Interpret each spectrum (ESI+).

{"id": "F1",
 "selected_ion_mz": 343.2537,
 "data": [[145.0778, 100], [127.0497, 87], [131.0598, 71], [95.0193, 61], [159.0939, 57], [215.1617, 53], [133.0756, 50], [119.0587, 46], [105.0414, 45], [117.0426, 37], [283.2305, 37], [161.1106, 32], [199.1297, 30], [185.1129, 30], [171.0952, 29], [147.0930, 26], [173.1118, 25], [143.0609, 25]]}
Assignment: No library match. No formula scored well. By mass alone: 143.0609 C9H7N2+, 133.0756 C8H9N2+, 131.0598 C8H7N2+, 127.0497 C5H7N2O2+. Retention time: 4.6 min.

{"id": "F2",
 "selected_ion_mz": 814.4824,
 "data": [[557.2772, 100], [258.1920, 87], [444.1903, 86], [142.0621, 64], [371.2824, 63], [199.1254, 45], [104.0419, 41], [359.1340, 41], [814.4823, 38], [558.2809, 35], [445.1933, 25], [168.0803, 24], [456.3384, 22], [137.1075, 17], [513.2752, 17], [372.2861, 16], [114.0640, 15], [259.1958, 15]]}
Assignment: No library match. No formula scored well. By mass alone: 137.1075 C8H13N2+. Retention time: 2.6 min.

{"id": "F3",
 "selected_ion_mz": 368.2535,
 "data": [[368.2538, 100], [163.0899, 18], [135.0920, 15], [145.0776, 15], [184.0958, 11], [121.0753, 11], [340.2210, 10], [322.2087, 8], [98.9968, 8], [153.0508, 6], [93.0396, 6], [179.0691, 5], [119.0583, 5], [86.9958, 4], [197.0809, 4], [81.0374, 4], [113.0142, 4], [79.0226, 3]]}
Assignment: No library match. No formula scored well. Mass differences fit C2H4 to 340.2210. By mass alone: 135.0920 C8H11N2+. Retention time: 3.2 min.

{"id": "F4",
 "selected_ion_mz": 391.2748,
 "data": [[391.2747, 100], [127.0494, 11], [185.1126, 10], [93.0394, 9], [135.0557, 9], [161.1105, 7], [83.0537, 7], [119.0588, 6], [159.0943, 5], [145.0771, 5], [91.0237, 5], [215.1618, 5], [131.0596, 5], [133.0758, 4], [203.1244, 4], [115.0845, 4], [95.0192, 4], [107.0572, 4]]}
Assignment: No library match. No formula scored well. By mass alone: 133.0758 C8H9N2+. Retention time: 4.6 min.

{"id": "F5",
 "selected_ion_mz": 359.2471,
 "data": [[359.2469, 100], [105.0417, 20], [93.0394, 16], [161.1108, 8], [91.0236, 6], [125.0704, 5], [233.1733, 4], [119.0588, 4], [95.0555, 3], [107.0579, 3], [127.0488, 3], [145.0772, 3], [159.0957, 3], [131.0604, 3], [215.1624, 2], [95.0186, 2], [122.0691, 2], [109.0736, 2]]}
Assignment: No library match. No formula scored well. By mass alone: 131.0604 C8H7N2+. Retention time: 4.8 min.

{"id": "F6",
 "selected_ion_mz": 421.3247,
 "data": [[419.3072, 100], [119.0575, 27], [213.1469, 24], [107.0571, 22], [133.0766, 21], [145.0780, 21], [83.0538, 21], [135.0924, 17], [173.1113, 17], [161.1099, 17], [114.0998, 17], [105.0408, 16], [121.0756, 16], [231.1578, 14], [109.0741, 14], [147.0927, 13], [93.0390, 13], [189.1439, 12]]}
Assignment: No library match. No formula scored well. By mass alone: 133.0766 C8H9N2+, 121.0756 C7H9N2+. Retention time: 5.3 min.

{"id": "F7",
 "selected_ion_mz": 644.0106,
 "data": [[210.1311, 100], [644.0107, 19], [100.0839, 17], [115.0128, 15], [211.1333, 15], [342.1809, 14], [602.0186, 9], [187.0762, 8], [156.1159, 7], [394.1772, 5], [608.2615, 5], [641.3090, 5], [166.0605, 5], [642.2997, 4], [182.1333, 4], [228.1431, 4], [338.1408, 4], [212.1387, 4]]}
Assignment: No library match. No formula scored well. Retention time: 2.5 min.

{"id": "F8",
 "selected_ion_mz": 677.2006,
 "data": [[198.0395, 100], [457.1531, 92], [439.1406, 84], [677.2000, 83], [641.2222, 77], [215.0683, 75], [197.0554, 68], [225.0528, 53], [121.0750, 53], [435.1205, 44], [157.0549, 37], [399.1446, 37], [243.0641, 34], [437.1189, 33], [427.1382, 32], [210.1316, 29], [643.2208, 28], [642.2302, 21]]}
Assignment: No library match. No formula scored well. Mass differences fit HCl to 641.2222. Retention time: 3.0 min.

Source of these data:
Sample origin: Moorena bouillonii
Mass spectrometer: impact HD
Latitude and longitude as deposited: 5.90 N, 162.12 W
Shrimp association: shrimp
Material: cyanobacterial biomass
Setting: Palmyra Atoll
Extract: dichloromethane-methanol (2:1)
Project: Moorena bouillonii extracts
